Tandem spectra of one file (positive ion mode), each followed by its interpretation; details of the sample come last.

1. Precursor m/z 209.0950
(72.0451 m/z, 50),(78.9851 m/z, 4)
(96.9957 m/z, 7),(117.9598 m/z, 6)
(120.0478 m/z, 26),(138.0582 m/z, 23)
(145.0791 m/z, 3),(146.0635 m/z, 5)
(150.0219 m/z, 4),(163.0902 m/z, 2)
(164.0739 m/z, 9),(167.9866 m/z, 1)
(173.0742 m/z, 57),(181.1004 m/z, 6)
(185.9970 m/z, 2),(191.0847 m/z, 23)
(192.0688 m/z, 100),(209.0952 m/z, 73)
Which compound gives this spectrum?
Ion formula probably C7H17N2O3S+. This spectrum alone may not be enough to confirm it. RT 17.0 min.
Peak assignments: 72.0451 C3H6NO+ loss of C4H11NO2S; 78.9851 CH3O2S+ loss of C6H14N2O; 96.9957 CH5O3S+ loss of C6H12N2; 120.0478 C4H10NOS+ loss of C3H7NO2; 138.0582 C4H12NO2S+ loss of C3H5NO; 146.0635 C6H12NOS+ loss of CH5NO2; 164.0739 C6H14NO2S+ loss of CH3NO; 173.0742 C7H13N2OS+ loss of 2 H2O; 181.1004 C6H17N2O2S+ loss of CO; 191.0847 C7H15N2O2S+ loss of H2O; 192.0688 C7H14NO3S+ loss of NH3; 209.0952 C7H17N2O3S+ (precursor)

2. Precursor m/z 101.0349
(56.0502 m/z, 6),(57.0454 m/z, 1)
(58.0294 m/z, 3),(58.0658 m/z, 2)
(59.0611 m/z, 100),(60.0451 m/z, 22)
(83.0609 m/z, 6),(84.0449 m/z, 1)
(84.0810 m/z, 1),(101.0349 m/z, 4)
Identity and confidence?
The ion is C3H5N2O2+. This scan alone may not settle the call. Much of the strong signal is not assigned to this ion. RT 17.0 min.

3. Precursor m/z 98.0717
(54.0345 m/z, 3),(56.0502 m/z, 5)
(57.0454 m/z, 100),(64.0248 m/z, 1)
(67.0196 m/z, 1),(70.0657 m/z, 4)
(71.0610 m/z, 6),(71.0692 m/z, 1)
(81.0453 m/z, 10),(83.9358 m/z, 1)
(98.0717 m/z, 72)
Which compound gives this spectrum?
Ion formula probably C4H8N3+. RT 17.0 min.
Peak assignments: 56.0502 C3H6N+ loss of CH2N2; 57.0454 C2H5N2+ loss of C2H3N; 71.0610 C3H7N2+ loss of HCN; 81.0453 C4H5N2+ loss of NH3; 98.0717 C4H8N3+ (precursor)

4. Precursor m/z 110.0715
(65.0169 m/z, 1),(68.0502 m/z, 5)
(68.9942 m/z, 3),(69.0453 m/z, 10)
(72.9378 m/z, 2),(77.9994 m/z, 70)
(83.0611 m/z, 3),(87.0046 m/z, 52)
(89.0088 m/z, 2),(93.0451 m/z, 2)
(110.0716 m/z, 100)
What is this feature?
Ion formula probably C5H8N3+. This scan alone may not settle the call. Much of the strong signal is not assigned to this ion. RT 17.0 min.

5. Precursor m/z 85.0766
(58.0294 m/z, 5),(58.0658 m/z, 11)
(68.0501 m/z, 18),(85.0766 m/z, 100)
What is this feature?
C4H9N2+; most likely C4H8N2 as [M+H]+. No structure assigned. RT 17.0 min.
Peak assignments: 58.0658 C3H8N+ loss of HCN; 68.0501 C4H6N+ loss of NH3; 85.0766 C4H9N2+ (precursor)

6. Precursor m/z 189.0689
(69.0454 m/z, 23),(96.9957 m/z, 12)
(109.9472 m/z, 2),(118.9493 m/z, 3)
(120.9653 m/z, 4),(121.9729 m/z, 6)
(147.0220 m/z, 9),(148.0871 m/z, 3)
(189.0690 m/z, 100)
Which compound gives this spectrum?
C7H13N2O2S+; most likely C7H12N2O2S as [M+H]+. No structure assigned. This scan alone may not settle the call. RT 17.0 min.
Peak assignments: 69.0454 C3H5N2+ loss of C4H8O2S; 147.0220 C4H7N2O2S+ loss of C3H6; 189.0690 C7H13N2O2S+ (precursor)

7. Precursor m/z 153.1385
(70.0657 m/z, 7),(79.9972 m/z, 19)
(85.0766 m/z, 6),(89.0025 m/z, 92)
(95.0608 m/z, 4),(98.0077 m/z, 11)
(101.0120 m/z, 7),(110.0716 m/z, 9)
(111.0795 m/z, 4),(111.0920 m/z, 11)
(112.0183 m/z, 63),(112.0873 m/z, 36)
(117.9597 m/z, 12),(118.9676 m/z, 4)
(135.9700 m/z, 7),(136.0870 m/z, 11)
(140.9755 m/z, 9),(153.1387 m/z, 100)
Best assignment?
The ion is C9H17N2+. This ion alone may not settle the call. Much of the strong signal is not assigned to this ion. RT 17.0 min.

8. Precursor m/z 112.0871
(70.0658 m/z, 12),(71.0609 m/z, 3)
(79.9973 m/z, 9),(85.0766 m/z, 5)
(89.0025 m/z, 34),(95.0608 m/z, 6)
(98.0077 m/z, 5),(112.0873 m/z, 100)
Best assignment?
C5H10N3+; most likely C5H9N3 as [M+H]+. No structure assigned. RT 17.0 min.

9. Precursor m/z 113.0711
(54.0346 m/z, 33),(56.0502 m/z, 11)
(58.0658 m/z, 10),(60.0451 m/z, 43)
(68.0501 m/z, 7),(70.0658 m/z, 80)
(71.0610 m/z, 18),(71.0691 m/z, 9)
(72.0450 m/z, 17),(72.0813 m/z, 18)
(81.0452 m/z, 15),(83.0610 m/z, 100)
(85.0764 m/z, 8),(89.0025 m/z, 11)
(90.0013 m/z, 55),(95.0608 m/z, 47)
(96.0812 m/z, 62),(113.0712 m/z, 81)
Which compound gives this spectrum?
C5H9N2O+; most likely C5H8N2O as [M+H]+. No structure assigned. RT 17.1 min.
Possible structures for C5H8N2O [M+H]+ (probability): 3-(2-oxoethylamino)propanenitrile, N#CCCNCC=O: 0.13; 2H-pyrimidin-1-ylmethanol, OCN1C=CC=NC1: 0.09; something else: 0.78
Peak assignments: 54.0346 C3H4N+ loss of C2H5NO; 56.0502 C3H6N+ loss of C2H3NO; 58.0658 C3H8N+ loss of C2HNO; 60.0451 C2H6NO+ loss of C3H3N; 68.0501 C4H6N+ loss of CH3NO; 70.0658 C4H8N+ loss of HNCO; 71.0610 C3H7N2+ loss of C2H2O; 72.0450 C3H6NO+ loss of C2H3N; 81.0452 C4H5N2+ loss of CH4O; 83.0610 C4H7N2+ loss of CH2O; 85.0764 C4H9N2+ loss of CO; 95.0608 C5H7N2+ loss of H2O; 113.0712 C5H9N2O+ (precursor)

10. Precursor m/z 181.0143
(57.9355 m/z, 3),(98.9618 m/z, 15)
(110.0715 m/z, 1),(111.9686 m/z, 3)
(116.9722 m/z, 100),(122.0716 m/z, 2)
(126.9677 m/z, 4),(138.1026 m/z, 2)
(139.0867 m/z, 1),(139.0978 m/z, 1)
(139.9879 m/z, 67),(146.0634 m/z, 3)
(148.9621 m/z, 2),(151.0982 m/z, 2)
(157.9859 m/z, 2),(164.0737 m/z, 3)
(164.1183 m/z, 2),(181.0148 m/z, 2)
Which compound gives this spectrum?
Reads as inorganic or metal-containing ion. RT 17.1 min.

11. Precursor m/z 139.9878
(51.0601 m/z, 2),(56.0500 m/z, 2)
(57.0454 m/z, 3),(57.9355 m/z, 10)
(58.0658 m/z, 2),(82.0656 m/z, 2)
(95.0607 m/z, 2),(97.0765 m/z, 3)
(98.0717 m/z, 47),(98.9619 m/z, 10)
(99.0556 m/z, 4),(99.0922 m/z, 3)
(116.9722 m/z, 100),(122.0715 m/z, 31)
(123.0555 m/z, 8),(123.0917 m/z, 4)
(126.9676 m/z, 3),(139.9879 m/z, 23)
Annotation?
Reads as inorganic or metal-containing ion. This scan alone may not settle the call. RT 17.1 min.

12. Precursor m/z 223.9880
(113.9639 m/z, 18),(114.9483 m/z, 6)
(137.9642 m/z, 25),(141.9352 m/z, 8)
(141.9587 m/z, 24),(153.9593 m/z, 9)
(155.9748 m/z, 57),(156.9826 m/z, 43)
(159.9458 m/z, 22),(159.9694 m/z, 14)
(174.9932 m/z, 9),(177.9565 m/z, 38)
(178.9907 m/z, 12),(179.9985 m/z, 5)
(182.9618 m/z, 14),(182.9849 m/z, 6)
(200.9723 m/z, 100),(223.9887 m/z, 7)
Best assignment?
Reads as inorganic or metal-containing ion. RT 17.1 min.

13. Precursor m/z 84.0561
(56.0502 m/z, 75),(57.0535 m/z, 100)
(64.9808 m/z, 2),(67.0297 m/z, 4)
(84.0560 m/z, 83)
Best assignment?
C3H6N3+; most likely C3H5N3 as [M+H]+. No structure assigned. RT 17.1 min.

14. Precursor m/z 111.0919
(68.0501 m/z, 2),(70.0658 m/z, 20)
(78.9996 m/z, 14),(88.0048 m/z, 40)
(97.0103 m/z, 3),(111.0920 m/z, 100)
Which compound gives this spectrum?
The ion is C6H11N2+. This scan alone may not settle the call. RT 17.1 min.

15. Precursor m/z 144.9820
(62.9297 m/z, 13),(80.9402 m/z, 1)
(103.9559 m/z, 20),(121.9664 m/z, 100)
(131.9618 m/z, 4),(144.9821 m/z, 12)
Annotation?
Reads as inorganic or metal-containing ion. RT 17.1 min.

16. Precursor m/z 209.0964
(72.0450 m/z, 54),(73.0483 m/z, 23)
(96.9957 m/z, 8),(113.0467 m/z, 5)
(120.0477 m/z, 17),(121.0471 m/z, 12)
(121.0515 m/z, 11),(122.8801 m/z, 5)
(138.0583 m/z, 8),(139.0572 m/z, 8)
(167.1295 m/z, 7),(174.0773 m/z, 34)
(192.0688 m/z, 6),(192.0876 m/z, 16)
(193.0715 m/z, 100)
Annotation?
By mass alone: 72.0450 C3H6NO+. No formula scored well. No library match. RT 17.1 min.

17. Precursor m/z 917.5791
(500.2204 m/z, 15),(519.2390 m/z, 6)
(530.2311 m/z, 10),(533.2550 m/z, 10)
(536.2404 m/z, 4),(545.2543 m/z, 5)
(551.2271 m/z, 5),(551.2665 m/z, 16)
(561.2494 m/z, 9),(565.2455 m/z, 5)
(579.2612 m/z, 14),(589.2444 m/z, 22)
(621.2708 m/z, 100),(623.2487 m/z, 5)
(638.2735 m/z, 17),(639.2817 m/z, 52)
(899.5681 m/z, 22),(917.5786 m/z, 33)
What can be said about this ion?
Ion formula probably C56H77N4O7+. RT 17.1 min.
Peak assignments: 500.2204 C29H30N3O5+; 530.2311 C30H32N3O6+; 536.2404 C29H34N3O7+; 545.2543 C33H37O7+; 551.2665 C33H35N4O4+; 565.2455 C33H33N4O5+; 579.2612 C34H35N4O5+; 589.2444 C35H33N4O5+; 621.2708 C36H37N4O6+; 638.2735 C36H38N4O7+•; 639.2817 C36H39N4O7+; 899.5681 C56H75N4O6+ loss of H2O; 917.5786 C56H77N4O7+ (precursor)

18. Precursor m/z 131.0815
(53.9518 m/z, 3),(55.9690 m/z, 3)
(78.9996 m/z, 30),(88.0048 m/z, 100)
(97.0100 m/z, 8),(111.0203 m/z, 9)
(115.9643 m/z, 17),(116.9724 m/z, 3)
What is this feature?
Ion formula probably C5H11N2O2+. This ion alone may not settle the call. Much of the strong signal is not assigned to this ion. RT 17.1 min.

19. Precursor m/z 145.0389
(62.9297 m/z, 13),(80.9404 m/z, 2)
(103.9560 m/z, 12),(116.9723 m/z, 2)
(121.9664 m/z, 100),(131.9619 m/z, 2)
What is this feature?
Reads as inorganic or metal-containing ion. RT 17.1 min.

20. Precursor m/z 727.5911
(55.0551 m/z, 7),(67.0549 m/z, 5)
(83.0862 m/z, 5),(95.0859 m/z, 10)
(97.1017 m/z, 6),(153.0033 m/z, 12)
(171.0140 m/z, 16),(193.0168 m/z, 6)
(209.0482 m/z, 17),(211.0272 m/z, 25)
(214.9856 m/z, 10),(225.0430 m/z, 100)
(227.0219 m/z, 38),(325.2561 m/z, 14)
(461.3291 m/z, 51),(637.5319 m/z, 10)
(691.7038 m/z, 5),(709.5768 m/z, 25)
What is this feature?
By mass alone: 97.1017 C7H13+, 95.0859 C7H11+, 83.0862 C6H11+, 67.0549 C5H7+, 55.0551 C4H7+. No formula scored well. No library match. RT 17.1 min.

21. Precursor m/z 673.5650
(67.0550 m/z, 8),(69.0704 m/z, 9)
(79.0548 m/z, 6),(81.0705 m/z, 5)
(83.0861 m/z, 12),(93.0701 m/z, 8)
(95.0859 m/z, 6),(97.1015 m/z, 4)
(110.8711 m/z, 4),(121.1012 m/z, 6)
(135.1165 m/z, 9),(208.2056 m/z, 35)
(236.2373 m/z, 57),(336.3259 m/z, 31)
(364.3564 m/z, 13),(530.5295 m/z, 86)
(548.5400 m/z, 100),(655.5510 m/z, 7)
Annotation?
C38H78N2O5P+; most likely C38H77N2O5P as [M+H]+. No structure assigned. RT 17.1 min.
Possible structures for C38H77N2O5P [M+H]+ (probability): CCCCCCCCCCCC=CC(O)C(COP(=O)(O)CCN)NC(=O)CCCCCCCCCCCCCCCCCCC (in silico): 0.15; CCCCCCCCCC=CC(O)C(COP(=O)(O)CCN)NC(=O)CCCCCCCCCCCCCCCCCCCCC (in silico): 0.03; something else: 0.82
Peak assignments: 67.0550 C5H7+; 69.0704 C5H9+; 79.0548 C6H7+; 81.0705 C6H9+; 83.0861 C6H11+; 93.0701 C7H9+; 95.0859 C7H11+; 97.1015 C7H13+; 121.1012 C9H13+; 135.1165 C10H15+; 236.2373 C16H30N+; 530.5295 C36H68NO+ loss of C2H10NO4P; 548.5400 C36H70NO2+ loss of C2H8NO3P

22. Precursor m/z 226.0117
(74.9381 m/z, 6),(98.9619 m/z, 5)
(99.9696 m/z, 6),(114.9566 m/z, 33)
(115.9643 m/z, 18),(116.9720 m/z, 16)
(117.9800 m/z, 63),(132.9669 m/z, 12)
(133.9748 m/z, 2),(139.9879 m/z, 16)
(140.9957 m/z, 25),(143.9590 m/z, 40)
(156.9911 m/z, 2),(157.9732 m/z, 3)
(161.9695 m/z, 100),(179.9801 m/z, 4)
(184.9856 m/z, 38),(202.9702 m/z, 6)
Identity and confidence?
Reads as inorganic or metal-containing ion. RT 17.1 min.

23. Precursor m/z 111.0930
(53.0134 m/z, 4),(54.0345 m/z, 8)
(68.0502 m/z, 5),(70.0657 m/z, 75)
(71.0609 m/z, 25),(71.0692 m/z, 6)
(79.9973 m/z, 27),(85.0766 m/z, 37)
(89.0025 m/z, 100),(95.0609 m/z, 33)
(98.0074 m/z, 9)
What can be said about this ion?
By mass alone: 95.0609 C5H7N2+, 85.0766 C4H9N2+, 71.0609 C3H7N2+, 70.0657 C4H8N+, 68.0502 C4H6N+, 54.0345 C3H4N+. No formula scored well. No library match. RT 17.2 min.

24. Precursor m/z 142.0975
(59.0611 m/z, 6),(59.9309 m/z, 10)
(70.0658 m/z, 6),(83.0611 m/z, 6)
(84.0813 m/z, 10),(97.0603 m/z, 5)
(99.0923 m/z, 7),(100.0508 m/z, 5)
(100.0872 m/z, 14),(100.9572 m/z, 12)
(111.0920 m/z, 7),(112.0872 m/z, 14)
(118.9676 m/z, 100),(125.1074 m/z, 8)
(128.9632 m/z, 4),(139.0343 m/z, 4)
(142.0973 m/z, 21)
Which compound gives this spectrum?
The ion is C6H12N3O+. This scan alone may not settle the call. Much of the strong signal is not assigned to this ion. RT 17.2 min.

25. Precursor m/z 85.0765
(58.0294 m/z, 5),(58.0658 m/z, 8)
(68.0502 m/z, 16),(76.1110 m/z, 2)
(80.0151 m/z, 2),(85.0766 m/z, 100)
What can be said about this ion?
Neutral losses: NH3 to 68.0502, HCN to 58.0658. By mass alone: 68.0502 C4H6N+, 58.0658 C3H8N+. No formula scored well. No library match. RT 17.2 min.

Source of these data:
Instrument: Q Exactive
Sample metadata: run type: blank; method: C18 reversed phase UPLC, positive mode, Q Exactive
Dataset: Massive Cotton pos gutcontent faeces
